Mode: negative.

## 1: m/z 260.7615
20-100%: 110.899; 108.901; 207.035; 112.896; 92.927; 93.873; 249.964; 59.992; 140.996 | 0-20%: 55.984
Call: Reads as inorganic or metal-containing ion. Retention time: 12 s. Energy setting: 35.

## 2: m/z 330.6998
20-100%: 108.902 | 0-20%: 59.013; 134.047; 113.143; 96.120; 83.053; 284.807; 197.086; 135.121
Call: Reads as inorganic or metal-containing ion. This scan alone may not settle the call. Retention time: 12 s. Energy setting: 35.

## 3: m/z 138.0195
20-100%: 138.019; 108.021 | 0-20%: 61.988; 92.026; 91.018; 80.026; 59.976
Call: Composition C6H4NO3-; not identified further. Retention time: 12 s. Energy setting: 35.

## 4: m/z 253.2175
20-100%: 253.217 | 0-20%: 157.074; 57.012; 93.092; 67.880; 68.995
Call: Ion formula probably C16H29O2-. This scan alone may not settle the call. Retention time: 13 s. Energy setting: 35.

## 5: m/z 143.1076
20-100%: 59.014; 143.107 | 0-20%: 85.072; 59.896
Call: C8H15O2-; most likely C8H16O2 as [M-H]-. No structure assigned. Retention time: 14 s. Energy setting: 35.
Ranked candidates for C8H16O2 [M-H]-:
  Hexyl acetate, CCCCCCOC(C)=O (0.25)
  not listed (0.75)
Annotated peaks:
  143.107 C8H15O2- (precursor)
  59.014 C2H3O2- loss of C6H12

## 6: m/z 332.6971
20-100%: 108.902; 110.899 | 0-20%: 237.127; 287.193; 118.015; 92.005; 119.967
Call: Reads as inorganic or metal-containing ion. Retention time: 15 s. Energy setting: 35.

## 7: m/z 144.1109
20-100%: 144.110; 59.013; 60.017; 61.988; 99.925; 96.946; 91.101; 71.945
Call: Ion formula probably C8H15O2-. What was isolated is the M+1 isotope of that ion. Retention time: 15 s. Energy setting: 35.

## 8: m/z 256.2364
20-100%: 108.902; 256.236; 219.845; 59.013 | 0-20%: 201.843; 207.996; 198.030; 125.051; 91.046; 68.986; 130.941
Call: Composition C16H31O2-; not identified further. What was isolated is the M+1 isotope of that ion. The spectrum may be mixed. Retention time: 15 s. Energy setting: 35.

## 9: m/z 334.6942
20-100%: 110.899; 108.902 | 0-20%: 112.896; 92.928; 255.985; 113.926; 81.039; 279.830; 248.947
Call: Reads as inorganic or metal-containing ion. Retention time: 15 s. Energy setting: 35.

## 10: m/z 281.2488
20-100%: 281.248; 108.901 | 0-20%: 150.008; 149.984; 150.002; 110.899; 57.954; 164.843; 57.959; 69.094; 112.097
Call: Ion formula probably C18H33O2-. Much of the strong signal is not assigned to this ion. Retention time: 15 s. Energy setting: 35.

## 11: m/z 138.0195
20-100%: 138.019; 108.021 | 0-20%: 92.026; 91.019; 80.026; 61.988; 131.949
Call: C6H4NO3-; most likely C6H5NO3 as [M-H]-. No structure assigned. Retention time: 16 s. Energy setting: 35.

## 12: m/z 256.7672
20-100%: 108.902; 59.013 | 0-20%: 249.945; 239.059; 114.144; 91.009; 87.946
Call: Reads as inorganic or metal-containing ion. This scan alone may not settle the call. The spectrum may be mixed. Retention time: 16 s. Energy setting: 35.

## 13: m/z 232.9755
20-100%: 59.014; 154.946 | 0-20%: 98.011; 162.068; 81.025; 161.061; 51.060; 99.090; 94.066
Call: Unassigned. The spectrum may be mixed. Retention time: 16 s. Energy setting: 35.

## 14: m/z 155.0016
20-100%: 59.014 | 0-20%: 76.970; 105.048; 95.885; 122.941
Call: Tentative formulas, best first: C3H7O5S-, score 0.46. Retention time: 16 s. Energy setting: 35.

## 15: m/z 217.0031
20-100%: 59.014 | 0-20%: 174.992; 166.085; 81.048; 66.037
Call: Tentative formulas, best first: C4H11O6P2-, score 0.09. Mass differences fit C2H2O to 174.992. Retention time: 17 s. Energy setting: 35.

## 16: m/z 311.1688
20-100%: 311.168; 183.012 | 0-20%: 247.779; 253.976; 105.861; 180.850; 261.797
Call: Ion formula probably C17H27O3S-. Retention time: 17 s. Energy setting: 35.
Ranked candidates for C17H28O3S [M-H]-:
  C11-LAS, CCCCCCC(CCCC)c1ccc(S(=O)(=O)O)cc1 (0.12)
  4-undecan-3-ylbenzenesulfonic acid, CCCCCCCCC(CC)c1ccc(S(=O)(=O)O)cc1 (0.05)
  4-undecylbenzenesulfonic acid, CCCCCCCCCCCc1ccc(S(=O)(=O)O)cc1 (0.04)
  not listed (0.79)
Annotated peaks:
  311.168 C17H27O3S- (precursor)
  183.012 C8H7O3S- loss of C9H20

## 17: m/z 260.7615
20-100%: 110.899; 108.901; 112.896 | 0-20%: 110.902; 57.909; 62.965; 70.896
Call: Reads as inorganic or metal-containing ion. This scan alone may not settle the call. Retention time: 17 s. Energy setting: 35.

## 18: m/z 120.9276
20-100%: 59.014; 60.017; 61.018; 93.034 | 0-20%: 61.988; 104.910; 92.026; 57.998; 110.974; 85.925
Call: Not annotated. The spectrum may be mixed. Retention time: 17 s. Energy setting: 35.

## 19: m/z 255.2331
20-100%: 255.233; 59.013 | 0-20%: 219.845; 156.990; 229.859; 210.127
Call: [M-H]- of C16H32O2; a weak lead is Palmitic acid, CCCCCCCCCCCCCCCC(=O)O or something close to it. Retention time: 18 s. Energy setting: 35.
Ranked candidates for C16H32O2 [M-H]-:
  Palmitic acid, CCCCCCCCCCCCCCCC(=O)O (0.27)
  not listed (0.73)
Annotated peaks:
  255.233 C16H31O2- (precursor)
  59.013 C2H3O2- loss of C14H28

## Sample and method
Sample origin: Vibrio cholerae
Acquired on: Thermo Fusion Orbitrap
Study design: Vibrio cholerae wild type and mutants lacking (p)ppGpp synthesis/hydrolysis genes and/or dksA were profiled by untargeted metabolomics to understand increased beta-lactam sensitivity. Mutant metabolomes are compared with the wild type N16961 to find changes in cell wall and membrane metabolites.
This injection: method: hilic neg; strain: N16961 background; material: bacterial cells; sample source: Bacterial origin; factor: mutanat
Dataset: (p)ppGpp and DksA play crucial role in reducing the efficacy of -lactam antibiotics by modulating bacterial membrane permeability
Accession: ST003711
